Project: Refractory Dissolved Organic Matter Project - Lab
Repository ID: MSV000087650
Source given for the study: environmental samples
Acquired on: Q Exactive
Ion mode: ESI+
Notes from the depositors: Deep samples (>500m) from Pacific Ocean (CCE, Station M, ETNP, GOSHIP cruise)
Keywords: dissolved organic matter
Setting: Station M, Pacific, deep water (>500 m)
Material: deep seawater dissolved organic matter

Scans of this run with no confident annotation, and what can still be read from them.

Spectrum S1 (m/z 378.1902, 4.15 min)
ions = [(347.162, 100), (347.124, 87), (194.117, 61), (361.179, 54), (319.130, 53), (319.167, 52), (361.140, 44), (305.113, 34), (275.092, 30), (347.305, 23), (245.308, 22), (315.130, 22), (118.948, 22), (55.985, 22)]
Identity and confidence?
Ion formula C20H28NO6+; adduct and structure open. A better scan would help confirm this. Some main peaks are unassigned, so the spectrum may be mixed.

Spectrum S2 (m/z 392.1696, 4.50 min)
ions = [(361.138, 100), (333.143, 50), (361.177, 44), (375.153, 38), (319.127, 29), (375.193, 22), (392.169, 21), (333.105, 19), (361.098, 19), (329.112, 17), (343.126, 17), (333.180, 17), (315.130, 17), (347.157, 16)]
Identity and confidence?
Best ion formula, uncertain: C20H26NO7+. This ion alone may not settle the call. Some main peaks are unassigned, so the spectrum may be mixed.

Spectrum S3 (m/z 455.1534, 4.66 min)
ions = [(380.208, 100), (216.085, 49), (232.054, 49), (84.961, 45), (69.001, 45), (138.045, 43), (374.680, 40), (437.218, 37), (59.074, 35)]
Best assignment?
Best ion formula, uncertain: C21H27O11+. A better scan would help confirm this.

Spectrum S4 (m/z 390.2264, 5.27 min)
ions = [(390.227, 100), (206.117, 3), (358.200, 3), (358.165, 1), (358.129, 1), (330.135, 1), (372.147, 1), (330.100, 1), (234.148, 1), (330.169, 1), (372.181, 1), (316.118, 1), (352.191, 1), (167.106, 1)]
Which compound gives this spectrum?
Best ion formula, uncertain: C22H32NO5+.

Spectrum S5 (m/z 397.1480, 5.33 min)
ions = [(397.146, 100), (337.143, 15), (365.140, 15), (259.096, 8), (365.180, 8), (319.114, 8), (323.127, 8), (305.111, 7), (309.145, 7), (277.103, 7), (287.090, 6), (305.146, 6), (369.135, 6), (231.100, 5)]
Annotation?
Best ion formula, uncertain: C19H25O9+. A better scan would help confirm this.

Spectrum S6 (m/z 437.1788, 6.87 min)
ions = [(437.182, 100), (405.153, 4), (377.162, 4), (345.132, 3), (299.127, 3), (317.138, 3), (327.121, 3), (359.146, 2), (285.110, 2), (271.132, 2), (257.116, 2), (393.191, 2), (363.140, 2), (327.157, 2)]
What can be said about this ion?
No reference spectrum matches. Formula: undetermined. Neutral losses: CH4O to 405.153, C6H12O6 to 257.116.

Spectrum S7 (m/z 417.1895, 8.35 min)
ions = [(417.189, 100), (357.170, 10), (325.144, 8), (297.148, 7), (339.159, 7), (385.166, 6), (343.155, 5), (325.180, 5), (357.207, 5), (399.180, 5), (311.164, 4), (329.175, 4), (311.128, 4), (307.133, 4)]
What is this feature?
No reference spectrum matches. Formula: undetermined.

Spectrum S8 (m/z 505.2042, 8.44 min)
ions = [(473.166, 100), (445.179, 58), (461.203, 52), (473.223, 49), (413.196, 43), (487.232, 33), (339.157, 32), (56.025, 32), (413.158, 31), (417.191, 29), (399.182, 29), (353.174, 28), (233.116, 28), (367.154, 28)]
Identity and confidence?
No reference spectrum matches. Formula: undetermined.

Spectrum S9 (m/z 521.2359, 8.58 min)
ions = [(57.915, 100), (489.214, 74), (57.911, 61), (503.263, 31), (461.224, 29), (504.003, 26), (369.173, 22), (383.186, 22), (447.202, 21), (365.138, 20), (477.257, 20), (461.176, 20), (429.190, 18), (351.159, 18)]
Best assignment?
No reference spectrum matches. Formula: undetermined.

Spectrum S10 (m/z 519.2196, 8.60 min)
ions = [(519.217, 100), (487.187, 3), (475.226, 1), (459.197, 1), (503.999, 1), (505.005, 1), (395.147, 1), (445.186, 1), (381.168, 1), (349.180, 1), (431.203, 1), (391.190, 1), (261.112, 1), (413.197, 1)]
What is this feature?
Best ion formula, uncertain: C25H36NaO10+.
Peak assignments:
- 519.217 precursor
- 459.197 C23H32NaO8+ (C2H4O2 lost)
- 445.186 C24H29O8+ (CH7NaO2 lost)
- 431.203 C22H32NaO7+ (C3H4O3 lost)
- 395.147 C23H23O6+ (C2H13NaO4 lost)
- 381.168 C23H25O5+ (C2H11NaO5 lost)
- 349.180 C23H25O3+ (C2H11NaO7 lost)
- 261.112 C15H17O4+

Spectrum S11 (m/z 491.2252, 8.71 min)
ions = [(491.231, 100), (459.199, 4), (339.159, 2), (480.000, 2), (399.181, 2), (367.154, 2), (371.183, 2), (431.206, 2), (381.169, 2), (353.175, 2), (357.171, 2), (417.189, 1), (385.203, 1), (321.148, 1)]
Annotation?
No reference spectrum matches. Formula: undetermined. Neutral losses: CH4O to 459.199.

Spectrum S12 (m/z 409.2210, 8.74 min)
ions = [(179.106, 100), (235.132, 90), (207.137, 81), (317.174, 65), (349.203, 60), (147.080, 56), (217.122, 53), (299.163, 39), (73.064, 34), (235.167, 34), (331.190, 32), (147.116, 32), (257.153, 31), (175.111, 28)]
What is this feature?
Best ion formula, uncertain: C22H33O7+.
Candidates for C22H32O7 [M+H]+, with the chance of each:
- 0.18 Nigakilactone F, COC1=CC(C)C2CC3OC(=O)CC4C(C)(O)C(OC)C(O)C(C2(C)C1=O)C34C
- 0.82 not listed
Peak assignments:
- 331.190 C20H27O4+ (C2H6O3 lost)
- 317.174 C19H25O4+ (C3H8O3 lost)
- 299.163 C19H23O3+ (C3H10O4 lost)
- 257.153 C17H21O2+ (C5H12O5 lost)
- 235.132 C14H19O3+ (C8H14O4 lost)
- 217.122 C14H17O2+ (C8H16O5 lost)
- 207.137 C13H19O2+
- 179.106 C11H15O2+
- 175.111 C12H15O+
- 147.116 C11H15+
- 147.080 C10H11O+
- 73.064 C4H9O+

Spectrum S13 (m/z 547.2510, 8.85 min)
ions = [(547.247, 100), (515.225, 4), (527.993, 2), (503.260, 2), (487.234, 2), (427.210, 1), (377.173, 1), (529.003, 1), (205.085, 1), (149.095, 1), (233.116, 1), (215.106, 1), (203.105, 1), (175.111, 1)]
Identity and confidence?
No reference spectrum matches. Formula: undetermined. Neutral losses: CH4O to 515.225, CO2 to 503.260. Low-mass fragments fit 149.095 C10H13O+.

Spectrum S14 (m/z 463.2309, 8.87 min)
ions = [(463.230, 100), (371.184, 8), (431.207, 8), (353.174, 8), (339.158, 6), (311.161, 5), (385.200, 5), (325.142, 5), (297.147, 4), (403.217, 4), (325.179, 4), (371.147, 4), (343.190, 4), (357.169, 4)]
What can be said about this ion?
Best ion formula, uncertain: C25H35O8+.
Peak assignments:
- 463.230 precursor
- 385.200 C23H29O5+ (C2H6O3 lost)
- 371.184 C22H27O5+ (C3H8O3 lost)
- 357.169 C21H25O5+ (C4H10O3 lost)
- 353.174 C22H25O4+ (C3H10O4 lost)
- 343.190 C21H27O4+ (C4H8O4 lost)
- 325.179 C21H25O3+ (C4H10O5 lost)
- 297.147 C19H21O3+ (C6H14O5 lost)

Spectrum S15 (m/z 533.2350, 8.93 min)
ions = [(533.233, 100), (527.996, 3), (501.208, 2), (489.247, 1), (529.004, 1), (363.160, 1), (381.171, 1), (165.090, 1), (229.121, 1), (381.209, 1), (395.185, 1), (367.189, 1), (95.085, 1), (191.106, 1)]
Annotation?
Best ion formula, uncertain: C26H38NaO10+.
Peak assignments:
- 533.233 precursor
- 501.208 C25H34NaO9+ (CH4O lost)
- 395.185 C24H27O5+ (C2H11NaO5 lost)
- 381.171 C14H30NaO10+ (C12H8 lost)
- 367.189 C23H27O4+ (C3H11NaO6 lost)
- 363.160 C14H28NaO9+ (C12H10O lost)
- 229.121 C15H17O2+
- 191.106 C12H15O2+
- 165.090 C10H13O2+
- 95.085 C7H11+

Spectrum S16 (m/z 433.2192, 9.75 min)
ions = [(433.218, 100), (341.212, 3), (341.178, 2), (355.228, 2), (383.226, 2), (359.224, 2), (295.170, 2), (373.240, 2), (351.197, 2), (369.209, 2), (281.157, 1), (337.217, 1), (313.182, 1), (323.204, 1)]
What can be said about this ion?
Best ion formula, uncertain: C22H34NaO7+. This ion alone may not settle the call.

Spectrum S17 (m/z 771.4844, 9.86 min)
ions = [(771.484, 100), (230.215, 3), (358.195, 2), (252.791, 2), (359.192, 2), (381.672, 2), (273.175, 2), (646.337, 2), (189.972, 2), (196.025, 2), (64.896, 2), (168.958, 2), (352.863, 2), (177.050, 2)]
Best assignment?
Ion formula C39H72NaO13+; adduct and structure open. This ion alone may not settle the call.

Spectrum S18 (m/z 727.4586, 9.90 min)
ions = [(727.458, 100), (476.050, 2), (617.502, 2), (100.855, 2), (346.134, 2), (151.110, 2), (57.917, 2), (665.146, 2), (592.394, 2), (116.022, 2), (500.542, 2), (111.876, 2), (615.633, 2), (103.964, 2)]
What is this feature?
Ion formula C37H68NaO12+; adduct and structure open. This ion alone may not settle the call.

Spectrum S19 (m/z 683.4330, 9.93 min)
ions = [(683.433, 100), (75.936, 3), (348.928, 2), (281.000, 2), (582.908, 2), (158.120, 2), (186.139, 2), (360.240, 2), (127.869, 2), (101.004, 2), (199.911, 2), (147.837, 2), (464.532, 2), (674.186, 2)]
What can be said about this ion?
Ion formula C35H64NaO11+; adduct and structure open. This ion alone may not settle the call.

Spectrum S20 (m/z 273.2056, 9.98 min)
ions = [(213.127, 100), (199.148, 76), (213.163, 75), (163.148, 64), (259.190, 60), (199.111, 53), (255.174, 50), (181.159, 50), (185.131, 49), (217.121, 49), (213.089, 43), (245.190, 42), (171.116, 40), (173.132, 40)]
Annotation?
Ion formula C15H29O4+; adduct and structure open. A better scan would help confirm this.

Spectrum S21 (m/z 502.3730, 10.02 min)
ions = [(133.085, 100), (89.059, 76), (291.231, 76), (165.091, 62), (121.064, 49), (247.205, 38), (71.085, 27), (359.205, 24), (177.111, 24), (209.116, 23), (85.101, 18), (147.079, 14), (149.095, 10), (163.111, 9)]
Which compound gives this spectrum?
[M+NH4]+ of C27H48O7; a weak lead is CCCCCCCCCc1ccc(OCCOCCOCCOCCOCCOCCO)cc1 or something close to it. Class: Benzene and substituted derivatives.
Candidates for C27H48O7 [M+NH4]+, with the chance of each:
- 0.21 CCCCCCC(C)(C)c1ccc(OCCOCCOCCOCCOCCOCCO)cc1
- 0.14 CCCCCCCCCc1ccc(OCCOCCOCCOCCOCCOCCO)cc1
- 0.65 not listed
Peak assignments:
- 359.205 C18H31O7+ (C9H21N lost)
- 247.205 C17H27O+
- 209.116 C12H17O3+
- 165.091 C10H13O2+
- 163.111 C11H15O+
- 149.095 C10H13O+
- 147.079 C10H11O+
- 121.064 C8H9O+
- 85.101 C6H13+
- 71.085 C5H11+

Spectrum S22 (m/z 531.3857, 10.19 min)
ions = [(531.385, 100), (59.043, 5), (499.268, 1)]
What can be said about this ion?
Ion formula C27H56NaO8+; adduct and structure open. This ion alone may not settle the call.

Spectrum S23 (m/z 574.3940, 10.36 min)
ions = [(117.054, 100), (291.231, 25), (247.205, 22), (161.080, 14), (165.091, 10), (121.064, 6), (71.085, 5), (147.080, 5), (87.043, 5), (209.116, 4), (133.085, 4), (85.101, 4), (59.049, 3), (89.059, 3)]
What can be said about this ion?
[M+NH4]+ of C30H52O9; a weak lead is CCCCCCCCCc1ccc(OCCOCCOCCOCCOCCOCCOCC(=O)OC)cc1 or something close to it. Class: Phenol ethers.
Candidates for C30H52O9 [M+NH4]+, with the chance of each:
- 0.41 CCCCCCCCCc1ccc(OCCOCCOCCOCCOCCOCCOCC(=O)OC)cc1
- 0.19 CCCCCCCCCc1ccc(OCCOCCOCCOCCOCCOCCOCCC(=O)O)cc1
- 0.40 not listed
Peak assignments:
- 291.231 C19H31O2+
- 247.205 C17H27O+
- 209.116 C12H17O3+
- 165.091 C10H13O2+
- 161.080 C7H13O4+
- 147.080 C10H11O+
- 121.064 C8H9O+
- 117.054 C5H9O3+
- 87.043 C4H7O2+
- 71.085 C5H11+

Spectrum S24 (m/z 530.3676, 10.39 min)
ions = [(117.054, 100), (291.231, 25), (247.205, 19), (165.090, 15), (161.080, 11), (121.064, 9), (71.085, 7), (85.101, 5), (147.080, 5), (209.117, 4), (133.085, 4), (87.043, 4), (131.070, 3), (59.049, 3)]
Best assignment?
[M+NH4]+ of C28H48O8; a weak lead is CCCCCCCCCc1ccc(OCCOCCOCCOCCOCCOCC(=O)OC)cc1 or something close to it.
Candidates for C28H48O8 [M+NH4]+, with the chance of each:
- 0.27 CCCCCCCCCc1ccc(OCCOCCOCCOCCOCCOCC(=O)OC)cc1
- 0.09 CCCCCCC(C)(C)c1ccc(OCCOCCOCCOCCOCCOCC(=O)OC)cc1 (in silico)
- 0.64 not listed
Peak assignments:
- 291.231 C19H31O2+
- 247.205 C17H27O+
- 209.117 C12H17O3+
- 165.090 C10H13O2+
- 161.080 C7H13O4+
- 147.080 C10H11O+
- 121.064 C8H9O+
- 117.054 C5H9O3+
- 85.101 C6H13+
- 71.085 C5H11+

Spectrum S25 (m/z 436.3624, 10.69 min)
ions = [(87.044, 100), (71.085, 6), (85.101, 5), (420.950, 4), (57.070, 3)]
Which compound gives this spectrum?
Best ion formula, uncertain: C23H50NO6+. This ion alone may not settle the call.
Peak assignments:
- 87.044 C4H7O2+
- 85.101 C6H13+
- 71.085 C5H11+

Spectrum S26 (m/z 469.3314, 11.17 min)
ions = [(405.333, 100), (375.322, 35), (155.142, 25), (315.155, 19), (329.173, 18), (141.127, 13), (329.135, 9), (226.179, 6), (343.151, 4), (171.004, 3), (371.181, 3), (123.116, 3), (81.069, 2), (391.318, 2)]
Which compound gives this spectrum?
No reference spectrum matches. Formula: undetermined. Low-mass fragments fit 155.142 C10H19O+, 141.127 C9H17O+.

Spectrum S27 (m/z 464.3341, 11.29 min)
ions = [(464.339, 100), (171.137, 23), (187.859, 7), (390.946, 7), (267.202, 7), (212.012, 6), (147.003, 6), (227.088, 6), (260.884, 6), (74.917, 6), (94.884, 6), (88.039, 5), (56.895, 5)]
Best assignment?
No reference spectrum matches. Formula: undetermined. Low-mass fragments fit 171.137 C10H19O2+, 88.039 C3H6NO2+.

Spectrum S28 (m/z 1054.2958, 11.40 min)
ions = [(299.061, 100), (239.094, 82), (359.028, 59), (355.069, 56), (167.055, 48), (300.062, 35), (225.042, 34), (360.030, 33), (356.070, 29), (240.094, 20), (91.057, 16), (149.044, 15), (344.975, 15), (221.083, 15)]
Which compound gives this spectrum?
Reads as siloxane background ion.

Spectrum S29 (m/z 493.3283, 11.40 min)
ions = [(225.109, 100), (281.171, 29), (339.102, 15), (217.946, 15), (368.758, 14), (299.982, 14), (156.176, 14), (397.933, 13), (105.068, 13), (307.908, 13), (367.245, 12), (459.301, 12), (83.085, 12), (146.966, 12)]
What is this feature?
Best ion formula, uncertain: C30H46NaO4+.

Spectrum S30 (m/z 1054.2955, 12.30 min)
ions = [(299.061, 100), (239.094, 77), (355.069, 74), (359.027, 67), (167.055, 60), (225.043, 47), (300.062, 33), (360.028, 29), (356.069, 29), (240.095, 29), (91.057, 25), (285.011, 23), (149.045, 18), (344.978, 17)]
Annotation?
Reads as siloxane background ion.
